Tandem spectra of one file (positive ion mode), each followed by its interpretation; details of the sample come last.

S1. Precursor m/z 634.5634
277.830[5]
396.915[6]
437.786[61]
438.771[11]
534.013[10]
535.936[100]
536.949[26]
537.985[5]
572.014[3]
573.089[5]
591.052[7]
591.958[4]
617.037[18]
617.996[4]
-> Reads as inorganic or metal-containing ion. Confidence 0.65. Retention 5.9 min.

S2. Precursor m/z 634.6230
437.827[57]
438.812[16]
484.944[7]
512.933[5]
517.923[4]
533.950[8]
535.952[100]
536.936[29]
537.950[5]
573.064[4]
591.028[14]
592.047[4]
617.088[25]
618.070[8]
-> Reads as inorganic or metal-containing ion. Confidence 0.65. Retention 6.0 min.

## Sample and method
Source: Fungi
Mass spectrometer: amaZon X
Preparation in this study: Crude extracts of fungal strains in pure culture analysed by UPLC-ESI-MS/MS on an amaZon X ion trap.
Sample: setting: root endosphere isolate; material: crude extract of pure fungal culture; method: UPLC-ESI-MS/MS, amaZon X
Dataset: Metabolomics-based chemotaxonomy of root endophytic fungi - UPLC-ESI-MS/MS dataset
Tags: Endophytes, Fungi
